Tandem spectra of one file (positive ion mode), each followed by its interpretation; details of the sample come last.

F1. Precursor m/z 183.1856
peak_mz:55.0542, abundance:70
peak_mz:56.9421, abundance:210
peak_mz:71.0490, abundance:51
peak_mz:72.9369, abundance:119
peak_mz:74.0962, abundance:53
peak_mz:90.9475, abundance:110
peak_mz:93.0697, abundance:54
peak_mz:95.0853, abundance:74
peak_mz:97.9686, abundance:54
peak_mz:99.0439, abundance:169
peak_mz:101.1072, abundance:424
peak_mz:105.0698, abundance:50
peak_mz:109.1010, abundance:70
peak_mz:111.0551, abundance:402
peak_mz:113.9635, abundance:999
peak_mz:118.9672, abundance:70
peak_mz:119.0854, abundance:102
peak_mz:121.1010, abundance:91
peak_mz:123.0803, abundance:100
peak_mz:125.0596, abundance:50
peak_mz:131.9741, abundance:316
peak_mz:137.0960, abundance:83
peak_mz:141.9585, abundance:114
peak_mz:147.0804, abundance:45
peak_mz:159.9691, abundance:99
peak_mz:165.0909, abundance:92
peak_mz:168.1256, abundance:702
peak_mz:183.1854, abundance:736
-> Ion formula probably C11H23N2+. This spectrum alone may not be enough to confirm it. Much of the strong signal is not assigned to this ion. Retention 225 s.

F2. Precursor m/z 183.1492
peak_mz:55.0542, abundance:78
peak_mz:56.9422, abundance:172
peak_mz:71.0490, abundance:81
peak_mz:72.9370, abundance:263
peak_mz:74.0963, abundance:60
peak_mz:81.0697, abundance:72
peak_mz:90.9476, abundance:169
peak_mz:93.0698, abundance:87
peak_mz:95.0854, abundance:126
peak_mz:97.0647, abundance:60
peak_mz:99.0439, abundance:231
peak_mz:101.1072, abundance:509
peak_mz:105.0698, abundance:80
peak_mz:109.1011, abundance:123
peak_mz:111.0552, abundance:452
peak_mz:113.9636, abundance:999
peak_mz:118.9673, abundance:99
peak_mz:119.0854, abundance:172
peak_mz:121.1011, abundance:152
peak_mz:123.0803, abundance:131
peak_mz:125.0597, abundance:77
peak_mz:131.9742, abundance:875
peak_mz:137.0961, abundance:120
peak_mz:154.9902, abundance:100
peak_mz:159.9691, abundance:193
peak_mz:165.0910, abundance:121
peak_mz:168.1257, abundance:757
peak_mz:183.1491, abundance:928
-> Ion formula probably C10H19N2O+. This ion alone may not settle the call. Retention 225 s.

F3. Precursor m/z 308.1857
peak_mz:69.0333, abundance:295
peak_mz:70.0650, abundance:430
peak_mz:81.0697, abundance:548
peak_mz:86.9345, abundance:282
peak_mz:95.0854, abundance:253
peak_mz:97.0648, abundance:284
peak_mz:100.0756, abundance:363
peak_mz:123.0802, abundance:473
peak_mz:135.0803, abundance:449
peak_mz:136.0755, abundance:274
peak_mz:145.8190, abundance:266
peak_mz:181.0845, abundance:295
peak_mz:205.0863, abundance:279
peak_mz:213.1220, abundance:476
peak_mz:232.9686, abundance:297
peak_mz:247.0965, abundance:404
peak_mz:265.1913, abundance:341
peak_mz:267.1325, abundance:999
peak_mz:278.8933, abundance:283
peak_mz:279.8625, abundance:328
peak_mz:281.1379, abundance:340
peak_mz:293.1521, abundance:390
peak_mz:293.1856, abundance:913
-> Ion formula probably C17H26NO4+. Much of the strong signal is not assigned to this ion. Retention 226 s.

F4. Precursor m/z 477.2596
peak_mz:164.9606, abundance:13
peak_mz:173.0048, abundance:10
peak_mz:216.0266, abundance:12
peak_mz:267.8867, abundance:11
peak_mz:285.1236, abundance:12
peak_mz:312.1588, abundance:18, ann:C19H22NO3+
peak_mz:327.1701, abundance:18, ann:C19H23N2O3+
peak_mz:337.1548, abundance:18
peak_mz:338.1382, abundance:14
peak_mz:339.1458, abundance:18
peak_mz:355.1646, abundance:102
peak_mz:392.1848, abundance:63, ann:C24H26NO4+
peak_mz:410.1956, abundance:182, ann:C24H28NO5+
peak_mz:427.2218, abundance:113, ann:C24H31N2O5+
peak_mz:428.2062, abundance:154, ann:C24H30NO6+
peak_mz:442.2213, abundance:20, ann:C25H32NO6+
peak_mz:442.6635, abundance:12
peak_mz:445.2327, abundance:394, ann:C24H33N2O6+
peak_mz:459.2487, abundance:45, ann:C25H35N2O6+
peak_mz:460.2334, abundance:62
peak_mz:477.2590, abundance:999, ann:C25H37N2O7+ (precursor)
-> Likely formula C25H36N2O7 ([M+H]+, ion C25H37N2O7+). Retention 227 s.

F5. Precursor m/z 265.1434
peak_mz:81.0696, abundance:108, ann:C6H9+
peak_mz:91.0541, abundance:121, ann:C7H7+
peak_mz:93.0697, abundance:128, ann:C7H9+
peak_mz:97.0645, abundance:281, ann:C6H9O+
peak_mz:99.0438, abundance:342, ann:C5H7O2+
peak_mz:107.0852, abundance:133, ann:C8H11+
peak_mz:109.0648, abundance:191, ann:C7H9O+
peak_mz:119.0853, abundance:131, ann:C9H11+
peak_mz:121.1009, abundance:109, ann:C9H13+
peak_mz:123.0802, abundance:185, ann:C8H11O+
peak_mz:129.0907, abundance:143, ann:C7H13O2+
peak_mz:145.1008, abundance:135, ann:C11H13+
peak_mz:147.0805, abundance:118, ann:C10H11O+
peak_mz:149.0957, abundance:121, ann:C10H13O+
peak_mz:159.1167, abundance:164, ann:C12H15+
peak_mz:161.0959, abundance:151, ann:C11H13O+
peak_mz:163.0751, abundance:117, ann:C10H11O2+
peak_mz:177.0909, abundance:109, ann:C11H13O2+
peak_mz:202.0862, abundance:111
peak_mz:205.0971, abundance:210
peak_mz:205.1221, abundance:477, ann:C13H17O2+
peak_mz:207.1014, abundance:221, ann:C12H15O3+
peak_mz:219.1130, abundance:181
peak_mz:233.0101, abundance:233
peak_mz:247.1077, abundance:920
peak_mz:247.1324, abundance:298, ann:C15H19O3+
peak_mz:250.0130, abundance:173
peak_mz:265.1428, abundance:999, ann:C15H21O4+ (precursor)
-> The ion is C15H21O4+. Retention 227 s.
Structure candidates, most likely first: 0.13 artemisinin, CC1CCC2C(C)C(=O)OC3OC4(C)CCC1C32OO4 as [M+H-H2O]+; 0.03 C=C(CCC1C(C=C(C)C=O)OC(=O)C1C)C(C)=O as [M+H]+; 0.84 none of these

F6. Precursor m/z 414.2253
peak_mz:70.0649, abundance:27
peak_mz:72.0806, abundance:13
peak_mz:86.0962, abundance:137, ann:C5H12N+
peak_mz:104.1068, abundance:816, ann:C5H14NO+
peak_mz:106.0889, abundance:12
peak_mz:124.9999, abundance:29
peak_mz:127.0322, abundance:17
peak_mz:130.0863, abundance:16
peak_mz:179.1084, abundance:13
peak_mz:184.0732, abundance:999, ann:C5H15NO4P+
peak_mz:209.8537, abundance:13
peak_mz:231.1595, abundance:37
peak_mz:258.1100, abundance:20
peak_mz:267.2485, abundance:14
peak_mz:271.0866, abundance:13
peak_mz:279.1163, abundance:19
peak_mz:311.1420, abundance:48
peak_mz:370.2154, abundance:53
peak_mz:396.1227, abundance:16
peak_mz:396.2141, abundance:123, ann:C17H35NO7P+
peak_mz:396.2394, abundance:34
peak_mz:414.2250, abundance:666, ann:C17H37NO8P+ (precursor)
-> A weak lead: LPC 9:0;O, C17H36NO8P, [M+H]+. Retention 228 s.

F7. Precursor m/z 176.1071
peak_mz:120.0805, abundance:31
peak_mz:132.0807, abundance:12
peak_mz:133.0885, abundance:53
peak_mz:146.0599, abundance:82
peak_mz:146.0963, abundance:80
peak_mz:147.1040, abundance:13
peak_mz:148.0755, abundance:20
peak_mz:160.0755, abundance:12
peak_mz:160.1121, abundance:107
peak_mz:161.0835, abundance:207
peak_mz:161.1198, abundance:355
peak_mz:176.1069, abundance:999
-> The ion is C11H14NO+. Retention 228 s.

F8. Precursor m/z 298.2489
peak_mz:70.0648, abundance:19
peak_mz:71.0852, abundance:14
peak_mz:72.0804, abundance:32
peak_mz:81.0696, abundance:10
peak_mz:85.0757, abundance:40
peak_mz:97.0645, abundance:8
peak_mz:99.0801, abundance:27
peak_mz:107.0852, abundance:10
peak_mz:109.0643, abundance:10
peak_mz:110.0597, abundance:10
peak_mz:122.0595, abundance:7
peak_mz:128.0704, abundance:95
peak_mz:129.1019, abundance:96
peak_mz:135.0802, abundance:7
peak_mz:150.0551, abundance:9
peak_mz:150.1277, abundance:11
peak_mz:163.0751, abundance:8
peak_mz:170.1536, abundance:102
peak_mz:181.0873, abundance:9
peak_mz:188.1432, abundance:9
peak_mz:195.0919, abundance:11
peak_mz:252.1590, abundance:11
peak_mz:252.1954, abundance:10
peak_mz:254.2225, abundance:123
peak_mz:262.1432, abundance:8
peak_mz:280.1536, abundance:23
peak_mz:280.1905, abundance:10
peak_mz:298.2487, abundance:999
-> Ranked ion formulas (unconfirmed): C16H32N3O2+ (83% of fragment height). Assuming C16H32N3O2+: main product ions: 254.2225 C14H28N3O+, 252.1954 C15H26NO2+, 188.1432 C13H18N+, 170.1536 C10H20NO+, 163.0751 C10H11O2+, 150.1277 C10H16N+, 150.0551 C8H8NO2+, 135.0802 C9H11O+, 129.1019 C6H13N2O+, 128.0704 C6H10NO2+, 122.0595 C7H8NO+, 110.0597 C6H8NO+, 109.0643 C7H9O+, 107.0852 C8H11+, 99.0801 C6H11O+, 97.0645 C6H9O+, 85.0757 C4H9N2+, 81.0696 C6H9+, 72.0804 C4H10N+, 71.0852 C5H11+, 70.0648 C4H8N+. Retention 229 s.

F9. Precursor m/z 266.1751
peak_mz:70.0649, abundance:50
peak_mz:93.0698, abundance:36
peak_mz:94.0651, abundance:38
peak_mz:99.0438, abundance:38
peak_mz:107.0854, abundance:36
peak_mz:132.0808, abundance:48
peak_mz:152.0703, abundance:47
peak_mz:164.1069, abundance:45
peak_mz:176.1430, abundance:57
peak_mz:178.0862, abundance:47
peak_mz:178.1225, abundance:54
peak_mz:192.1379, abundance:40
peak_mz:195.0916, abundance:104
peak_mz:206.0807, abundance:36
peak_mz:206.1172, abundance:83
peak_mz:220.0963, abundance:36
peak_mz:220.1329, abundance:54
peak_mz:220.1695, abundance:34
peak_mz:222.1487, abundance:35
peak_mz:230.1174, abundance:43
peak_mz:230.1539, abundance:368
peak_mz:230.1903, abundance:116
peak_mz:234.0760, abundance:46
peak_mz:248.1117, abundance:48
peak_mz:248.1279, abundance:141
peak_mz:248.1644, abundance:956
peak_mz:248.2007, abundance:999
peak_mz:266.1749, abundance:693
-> The ion is C15H24NO3+. Retention 229 s.

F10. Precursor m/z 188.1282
peak_mz:55.0178, abundance:68, ann:C3H3O+
peak_mz:55.0542, abundance:508, ann:C4H7+
peak_mz:57.0698, abundance:121, ann:C4H9+
peak_mz:67.0541, abundance:142, ann:C5H7+
peak_mz:69.0333, abundance:56, ann:C4H5O+
peak_mz:69.0697, abundance:55, ann:C5H9+
peak_mz:72.0442, abundance:26
peak_mz:79.0540, abundance:235, ann:C6H7+
peak_mz:81.0697, abundance:106, ann:C6H9+
peak_mz:83.0489, abundance:27
peak_mz:83.0853, abundance:491, ann:C6H11+
peak_mz:86.0598, abundance:87, ann:C4H8NO+
peak_mz:93.0697, abundance:99, ann:C7H9+
peak_mz:97.1010, abundance:603, ann:C7H13+
peak_mz:100.0755, abundance:53, ann:C5H10NO+
peak_mz:100.1119, abundance:88, ann:C6H14N+
peak_mz:107.0854, abundance:521, ann:C8H11+
peak_mz:109.1011, abundance:62, ann:C8H13+
peak_mz:111.0804, abundance:26
peak_mz:117.0697, abundance:26
peak_mz:124.1120, abundance:228, ann:C8H14N+
peak_mz:125.0960, abundance:562, ann:C8H13O+
peak_mz:135.0804, abundance:268, ann:C9H11O+
peak_mz:142.1225, abundance:316, ann:C8H16NO+
peak_mz:152.1070, abundance:120, ann:C9H14NO+
peak_mz:153.0910, abundance:211, ann:C9H13O2+
peak_mz:170.1176, abundance:999, ann:C9H16NO2+
peak_mz:171.1015, abundance:46, ann:C9H15O3+
-> [M+H]+ of C9H17NO3; best candidate, uncertain: 9-amino-9-oxononanoic acid, NC(=O)CCCCCCCC(=O)O. Retention 230 s.
Structure candidates for C9H17NO3 [M+H]+, most likely first: 0.51 9-amino-9-oxononanoic acid, NC(=O)CCCCCCCC(=O)O; 0.07 8-amino-7-oxononanoic acid, CC(N)C(=O)CCCCCC(=O)O; 0.05 8-amino-2-methyl-8-oxooctanoic acid, CC(CCCCCC(N)=O)C(=O)O; 0.37 none of these

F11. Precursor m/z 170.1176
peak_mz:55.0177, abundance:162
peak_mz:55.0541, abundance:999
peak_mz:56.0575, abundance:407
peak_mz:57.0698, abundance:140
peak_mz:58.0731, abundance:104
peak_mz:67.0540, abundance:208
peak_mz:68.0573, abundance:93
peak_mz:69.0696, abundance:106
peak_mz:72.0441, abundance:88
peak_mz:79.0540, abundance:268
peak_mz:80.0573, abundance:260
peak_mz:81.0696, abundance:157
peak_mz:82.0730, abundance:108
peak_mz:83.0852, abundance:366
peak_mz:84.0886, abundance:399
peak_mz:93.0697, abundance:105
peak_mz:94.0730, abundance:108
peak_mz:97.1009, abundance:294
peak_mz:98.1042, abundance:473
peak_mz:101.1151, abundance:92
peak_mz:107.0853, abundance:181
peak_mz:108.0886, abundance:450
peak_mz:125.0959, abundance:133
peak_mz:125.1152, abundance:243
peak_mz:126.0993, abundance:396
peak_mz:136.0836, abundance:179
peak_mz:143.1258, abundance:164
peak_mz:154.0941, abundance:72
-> The ion is C9H16NO2+. Much of the strong signal is not assigned to this ion. Retention 230 s.

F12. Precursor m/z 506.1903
peak_mz:97.1010, abundance:30
peak_mz:125.0959, abundance:72, ann:C8H13O+
peak_mz:143.1065, abundance:11
peak_mz:171.1015, abundance:27
peak_mz:189.1120, abundance:234, ann:C9H17O4+
peak_mz:191.0006, abundance:18
peak_mz:227.1276, abundance:717, ann:C12H19O4+
peak_mz:245.1382, abundance:999, ann:C12H21O5+
peak_mz:263.1488, abundance:28
peak_mz:453.1423, abundance:25
peak_mz:471.1525, abundance:128, ann:C18H31O12S+
-> A weak lead: SQMG 9:1;O2, C18H32O13S, [M+NH4]+. Retention 230 s.

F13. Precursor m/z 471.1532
peak_mz:69.0333, abundance:46, ann:C4H5O+
peak_mz:73.0283, abundance:114, ann:C3H5O2+
peak_mz:81.0334, abundance:30
peak_mz:83.0853, abundance:59, ann:C6H11+
peak_mz:85.0282, abundance:88, ann:C4H5O2+
peak_mz:97.0283, abundance:31
peak_mz:97.1010, abundance:211, ann:C7H13+
peak_mz:99.0439, abundance:52, ann:C5H7O2+
peak_mz:107.0854, abundance:55, ann:C8H11+
peak_mz:109.0283, abundance:115, ann:C6H5O2+
peak_mz:111.0440, abundance:138, ann:C6H7O2+
peak_mz:125.0960, abundance:415, ann:C8H13O+
peak_mz:127.0389, abundance:121, ann:C6H7O3+
peak_mz:132.9954, abundance:83, ann:C4H5O3S+
peak_mz:135.0804, abundance:39
peak_mz:143.1067, abundance:32
peak_mz:153.0910, abundance:47, ann:C9H13O2+
peak_mz:171.1015, abundance:300, ann:C9H15O3+
peak_mz:172.9903, abundance:26
peak_mz:189.1121, abundance:999, ann:C9H17O4+
peak_mz:191.0008, abundance:154, ann:C6H7O5S+
peak_mz:209.0114, abundance:35
peak_mz:227.1277, abundance:122, ann:C12H19O4+
peak_mz:245.1383, abundance:278, ann:C12H21O5+
peak_mz:269.1383, abundance:35
peak_mz:413.1418, abundance:48
peak_mz:453.1420, abundance:69, ann:C18H29O11S+
peak_mz:471.1524, abundance:831, ann:C18H31O12S+ (precursor)
-> Ion formula probably C18H31O12S+. Retention 231 s.

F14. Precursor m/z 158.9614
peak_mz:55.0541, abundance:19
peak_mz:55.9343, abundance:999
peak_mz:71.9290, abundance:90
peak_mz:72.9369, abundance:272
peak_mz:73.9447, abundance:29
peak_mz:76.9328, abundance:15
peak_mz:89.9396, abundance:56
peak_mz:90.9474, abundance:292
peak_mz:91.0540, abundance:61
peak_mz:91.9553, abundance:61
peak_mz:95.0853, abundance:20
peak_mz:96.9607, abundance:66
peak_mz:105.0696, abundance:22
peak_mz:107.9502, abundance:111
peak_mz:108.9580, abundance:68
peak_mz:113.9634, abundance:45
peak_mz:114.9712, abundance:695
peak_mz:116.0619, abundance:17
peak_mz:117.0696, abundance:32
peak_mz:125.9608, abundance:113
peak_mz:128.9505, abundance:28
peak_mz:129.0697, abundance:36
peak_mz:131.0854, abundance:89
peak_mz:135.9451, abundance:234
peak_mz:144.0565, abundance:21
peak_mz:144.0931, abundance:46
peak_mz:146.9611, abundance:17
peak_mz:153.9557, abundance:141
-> Likely inorganic or metal-containing ion. Retention 232 s.

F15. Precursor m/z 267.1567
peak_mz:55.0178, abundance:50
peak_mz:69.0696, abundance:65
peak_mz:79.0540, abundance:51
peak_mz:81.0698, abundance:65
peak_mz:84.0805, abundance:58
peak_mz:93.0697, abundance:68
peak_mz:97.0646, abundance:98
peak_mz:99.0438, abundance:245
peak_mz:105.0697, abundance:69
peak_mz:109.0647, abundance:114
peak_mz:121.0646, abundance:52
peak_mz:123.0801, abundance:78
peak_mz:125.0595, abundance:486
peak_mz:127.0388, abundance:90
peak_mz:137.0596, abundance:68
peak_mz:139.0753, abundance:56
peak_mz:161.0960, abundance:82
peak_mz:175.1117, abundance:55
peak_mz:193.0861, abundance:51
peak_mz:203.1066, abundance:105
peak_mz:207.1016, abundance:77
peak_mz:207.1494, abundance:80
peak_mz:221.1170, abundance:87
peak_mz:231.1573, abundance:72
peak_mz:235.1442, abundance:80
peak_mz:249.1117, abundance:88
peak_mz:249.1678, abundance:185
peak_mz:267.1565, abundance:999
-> By mass alone: 99.0438 C5H7O2+, 97.0646 C6H9O+, 84.0805 C5H10N+, 81.0698 C6H9+, 69.0696 C5H9+, 55.0178 C3H3O+. Retention 233 s.

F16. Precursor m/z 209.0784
peak_mz:67.0540, abundance:54, ann:C5H7+
peak_mz:71.0488, abundance:58, ann:C4H7O+
peak_mz:81.0696, abundance:83, ann:C6H9+
peak_mz:93.0696, abundance:133, ann:C7H9+
peak_mz:97.0645, abundance:62, ann:C6H9O+
peak_mz:99.0437, abundance:58, ann:C5H7O2+
peak_mz:105.0696, abundance:97, ann:C8H9+
peak_mz:107.0853, abundance:107, ann:C8H11+
peak_mz:109.0646, abundance:88, ann:C7H9O+
peak_mz:111.0802, abundance:85, ann:C7H11O+
peak_mz:119.0853, abundance:53
peak_mz:121.0646, abundance:65, ann:C8H9O+
peak_mz:121.1009, abundance:72
peak_mz:123.0801, abundance:80, ann:C8H11O+
peak_mz:135.0803, abundance:73, ann:C9H11O+
peak_mz:148.1118, abundance:57
peak_mz:149.0597, abundance:56, ann:C9H9O2+
peak_mz:149.0960, abundance:108
peak_mz:151.1117, abundance:53
peak_mz:152.0942, abundance:56
peak_mz:163.1117, abundance:87
peak_mz:164.1071, abundance:55
peak_mz:173.1322, abundance:70
peak_mz:191.1068, abundance:56
peak_mz:191.1177, abundance:161
peak_mz:191.1429, abundance:53
peak_mz:191.1541, abundance:62
peak_mz:209.0785, abundance:999, ann:C9H14NaO4+ (precursor)
-> Likely formula C9H14O4 ([M+Na]+, ion C9H14NaO4+). This ion alone may not settle the call. Retention 234 s.

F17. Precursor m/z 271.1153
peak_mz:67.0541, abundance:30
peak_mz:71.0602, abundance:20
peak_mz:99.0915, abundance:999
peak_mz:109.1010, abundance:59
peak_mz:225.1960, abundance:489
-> By mass alone: 109.1010 C8H13+, 99.0915 C5H11N2+. Retention 236 s.

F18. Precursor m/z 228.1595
peak_mz:55.0542, abundance:30, ann:C4H7+
peak_mz:55.9344, abundance:30
peak_mz:70.0650, abundance:272, ann:C4H8N+
peak_mz:71.0490, abundance:41, ann:C4H7O+
peak_mz:73.0760, abundance:27
peak_mz:81.0698, abundance:36, ann:C6H9+
peak_mz:83.0854, abundance:25, ann:C6H11+
peak_mz:95.0854, abundance:37, ann:C7H11+
peak_mz:97.1011, abundance:68, ann:C7H13+
peak_mz:114.9715, abundance:39
peak_mz:118.9673, abundance:39
peak_mz:119.9751, abundance:83
peak_mz:125.0961, abundance:76, ann:C8H13O+
peak_mz:135.9455, abundance:19
peak_mz:141.0909, abundance:21
peak_mz:150.0548, abundance:23
peak_mz:163.9403, abundance:64
peak_mz:163.9650, abundance:29
peak_mz:168.0655, abundance:32
peak_mz:168.1383, abundance:537, ann:C10H18NO+
peak_mz:181.9507, abundance:30
peak_mz:182.1176, abundance:55, ann:C10H16NO2+
peak_mz:189.1122, abundance:81
peak_mz:192.1017, abundance:40
peak_mz:200.1069, abundance:18
peak_mz:210.1279, abundance:30
peak_mz:210.1489, abundance:33, ann:C12H20NO2+
peak_mz:228.1594, abundance:999, ann:C12H22NO3+ (precursor)
-> Ion formula probably C12H22NO3+. Retention 238 s.

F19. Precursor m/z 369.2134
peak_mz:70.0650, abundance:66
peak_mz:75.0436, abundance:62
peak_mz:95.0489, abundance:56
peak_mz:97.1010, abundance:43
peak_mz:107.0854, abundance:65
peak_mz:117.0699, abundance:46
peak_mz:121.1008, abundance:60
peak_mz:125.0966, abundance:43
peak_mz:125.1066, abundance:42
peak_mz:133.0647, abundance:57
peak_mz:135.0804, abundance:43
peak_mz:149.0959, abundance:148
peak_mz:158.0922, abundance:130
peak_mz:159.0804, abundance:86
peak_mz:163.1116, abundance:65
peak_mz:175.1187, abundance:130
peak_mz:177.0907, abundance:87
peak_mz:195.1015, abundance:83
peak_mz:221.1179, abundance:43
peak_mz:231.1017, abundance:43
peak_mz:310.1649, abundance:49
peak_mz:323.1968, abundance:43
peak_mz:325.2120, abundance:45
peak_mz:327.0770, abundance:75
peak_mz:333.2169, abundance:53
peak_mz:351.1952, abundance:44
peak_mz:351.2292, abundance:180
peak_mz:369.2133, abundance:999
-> By mass alone: 163.1116 C11H15O+, 158.0922 C6H12N3O2+, 149.0959 C10H13O+, 135.0804 C9H11O+, 125.1066 C7H13N2+, 121.1008 C9H13+, 117.0699 C9H9+, 107.0854 C8H11+, 97.1010 C7H13+, 95.0489 C6H7O+, 75.0436 C3H7O2+, 70.0650 C4H8N+. Often a marker: 70.0650 (proline immonium); isomers are possible. Retention 240 s.

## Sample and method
Mass spectrometer: Orbitrap Fusion Lumos
Method: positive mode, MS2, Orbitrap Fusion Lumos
Material: algal extract
Dataset: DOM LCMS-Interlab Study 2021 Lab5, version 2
